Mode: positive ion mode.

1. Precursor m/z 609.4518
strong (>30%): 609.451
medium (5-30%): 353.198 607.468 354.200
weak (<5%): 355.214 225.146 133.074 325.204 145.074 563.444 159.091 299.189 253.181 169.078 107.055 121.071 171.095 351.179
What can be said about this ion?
Losses from the precursor: CH2O2 to 563.444. No formula scored well. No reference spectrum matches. RT = 625 s

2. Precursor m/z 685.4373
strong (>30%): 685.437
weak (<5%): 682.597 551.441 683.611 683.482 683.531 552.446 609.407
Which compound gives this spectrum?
Composition C42H63NaO4P+; not identified further. This ion alone may not settle the call. RT = 657 s

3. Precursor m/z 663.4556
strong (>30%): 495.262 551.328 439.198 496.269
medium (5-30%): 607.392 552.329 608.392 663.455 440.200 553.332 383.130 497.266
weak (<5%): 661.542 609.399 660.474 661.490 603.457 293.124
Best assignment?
Composition C42H64O4P+; not identified further. This scan alone may not settle the call. RT = 663 s

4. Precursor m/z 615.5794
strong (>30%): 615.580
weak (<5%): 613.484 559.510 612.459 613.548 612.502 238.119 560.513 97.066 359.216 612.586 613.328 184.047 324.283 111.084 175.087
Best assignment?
Reads as inorganic or metal-containing ion. This scan alone may not settle the call. Confidence 0.78. RT = 668 s

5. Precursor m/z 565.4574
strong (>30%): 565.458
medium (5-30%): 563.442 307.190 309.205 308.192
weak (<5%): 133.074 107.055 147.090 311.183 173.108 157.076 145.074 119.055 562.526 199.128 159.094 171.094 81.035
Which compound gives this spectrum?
Fragments with one fitting formula: 157.076 C10H9N2+. No formula scored well. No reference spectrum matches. RT = 671 s

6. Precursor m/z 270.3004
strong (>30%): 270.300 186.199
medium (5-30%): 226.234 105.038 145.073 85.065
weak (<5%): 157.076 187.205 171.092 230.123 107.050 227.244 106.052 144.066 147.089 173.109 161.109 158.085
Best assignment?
No formula scored well. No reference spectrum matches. RT = 674 s

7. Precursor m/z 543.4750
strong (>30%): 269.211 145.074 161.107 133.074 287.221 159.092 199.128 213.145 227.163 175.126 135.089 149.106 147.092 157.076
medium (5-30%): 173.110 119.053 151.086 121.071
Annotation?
Fragments with one fitting formula: 161.107 C10H13N2+, 157.076 C10H9N2+. No formula scored well. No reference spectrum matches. RT = 677 s

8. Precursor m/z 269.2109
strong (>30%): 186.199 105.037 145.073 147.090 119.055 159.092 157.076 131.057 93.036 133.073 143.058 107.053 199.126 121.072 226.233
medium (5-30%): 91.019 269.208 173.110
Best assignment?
No formula scored well. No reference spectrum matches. RT = 678 s

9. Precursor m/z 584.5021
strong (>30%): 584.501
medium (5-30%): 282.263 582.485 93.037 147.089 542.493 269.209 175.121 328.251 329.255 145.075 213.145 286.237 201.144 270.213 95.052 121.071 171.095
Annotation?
No formula scored well. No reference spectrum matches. RT = 680 s

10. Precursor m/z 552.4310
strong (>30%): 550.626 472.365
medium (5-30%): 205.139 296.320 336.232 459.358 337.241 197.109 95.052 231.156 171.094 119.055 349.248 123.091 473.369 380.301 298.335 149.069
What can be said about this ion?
Fragments with one fitting formula: 123.091 C7H11N2+. No formula scored well. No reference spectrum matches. RT = 682 s

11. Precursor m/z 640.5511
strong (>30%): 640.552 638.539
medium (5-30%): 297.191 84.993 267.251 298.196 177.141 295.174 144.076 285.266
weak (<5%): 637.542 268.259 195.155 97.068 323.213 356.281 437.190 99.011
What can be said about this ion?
No formula scored well. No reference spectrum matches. RT = 698 s

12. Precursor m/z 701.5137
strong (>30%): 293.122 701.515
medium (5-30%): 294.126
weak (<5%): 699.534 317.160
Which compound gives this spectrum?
Candidate ion formulas, none certain: C39H74O8P+, score 0.65. Top candidate: [M+H]+ of C39H73O8P. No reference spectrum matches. RT = 724 s

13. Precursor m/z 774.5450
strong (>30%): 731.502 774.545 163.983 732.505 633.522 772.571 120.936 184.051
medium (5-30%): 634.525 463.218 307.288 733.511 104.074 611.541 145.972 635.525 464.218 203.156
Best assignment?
Ion formula probably C43H78NNaO7P+. This ion alone may not settle the call. RT = 729 s

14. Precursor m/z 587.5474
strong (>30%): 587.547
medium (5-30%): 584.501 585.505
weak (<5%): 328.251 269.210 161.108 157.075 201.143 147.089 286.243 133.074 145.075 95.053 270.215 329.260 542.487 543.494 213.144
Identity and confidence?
Reads as inorganic or metal-containing ion. This scan alone may not settle the call. Confidence 0.77. RT = 732 s

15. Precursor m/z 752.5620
strong (>30%): 361.264 689.501
medium (5-30%): 392.284 362.266 687.483 203.159 611.541 [C41H71O3+] 307.288 393.288 294.303 135.089 330.267 688.486 226.931 269.213 546.253 121.071 119.055
Best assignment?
Ion formula probably C43H79NO7P+. Class: Glycerophospholipids. This scan alone may not settle the call. Confidence 0.77. RT = 732 s

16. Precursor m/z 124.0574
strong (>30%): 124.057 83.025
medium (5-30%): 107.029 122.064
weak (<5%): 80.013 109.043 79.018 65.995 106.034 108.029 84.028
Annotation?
No formula scored well. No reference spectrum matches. RT = 733 s

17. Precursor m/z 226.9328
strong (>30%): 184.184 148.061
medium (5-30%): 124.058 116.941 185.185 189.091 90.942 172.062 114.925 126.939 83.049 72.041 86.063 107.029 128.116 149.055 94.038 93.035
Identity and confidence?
Reads as inorganic or metal-containing ion. This scan alone may not settle the call. Confidence 0.72. RT = 734 s

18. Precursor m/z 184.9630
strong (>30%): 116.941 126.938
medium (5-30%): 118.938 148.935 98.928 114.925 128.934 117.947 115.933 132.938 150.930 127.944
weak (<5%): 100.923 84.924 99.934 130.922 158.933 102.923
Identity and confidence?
Reads as inorganic or metal-containing ion. Confidence 0.80. RT = 738 s

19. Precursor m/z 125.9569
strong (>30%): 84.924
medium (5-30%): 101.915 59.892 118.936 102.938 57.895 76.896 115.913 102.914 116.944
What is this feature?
Reads as inorganic or metal-containing ion. Confidence 0.80. RT = 740 s

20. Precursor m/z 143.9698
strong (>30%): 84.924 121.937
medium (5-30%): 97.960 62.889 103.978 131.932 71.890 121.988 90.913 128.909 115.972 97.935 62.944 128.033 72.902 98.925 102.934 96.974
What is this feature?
Reads as inorganic or metal-containing ion. Confidence 0.80. RT = 742 s

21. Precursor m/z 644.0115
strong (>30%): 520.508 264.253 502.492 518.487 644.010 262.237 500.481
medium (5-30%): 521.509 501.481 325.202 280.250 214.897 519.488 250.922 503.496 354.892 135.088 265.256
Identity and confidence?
Reads as inorganic or metal-containing ion. This scan alone may not settle the call. Confidence 0.78. RT = 743 s

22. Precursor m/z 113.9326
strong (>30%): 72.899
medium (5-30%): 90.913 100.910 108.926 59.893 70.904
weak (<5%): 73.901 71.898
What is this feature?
Reads as inorganic or metal-containing ion. Confidence 0.80. RT = 751 s

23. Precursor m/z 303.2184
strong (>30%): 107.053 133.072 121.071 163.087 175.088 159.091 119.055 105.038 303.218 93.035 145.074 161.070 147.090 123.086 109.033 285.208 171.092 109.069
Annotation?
Losses from the precursor: H2O to 285.208. No formula scored well. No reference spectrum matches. RT = 751 s

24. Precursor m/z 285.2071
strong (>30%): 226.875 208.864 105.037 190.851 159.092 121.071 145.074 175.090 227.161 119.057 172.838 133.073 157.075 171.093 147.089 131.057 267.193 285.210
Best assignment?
No formula scored well. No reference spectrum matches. RT = 751 s

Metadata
Organism: Sarcophyton trocheliophorum
Acquired on: maXis
Sample metadata: extract: dichloromethane-methanol (1:1); method: C18 reverse phase, ESI positive, maXis; latitude and longitude as deposited: 7.08 N, 134.26 E; material: soft coral tissue, dried
Study: Sarcophyton coral samples from Palau
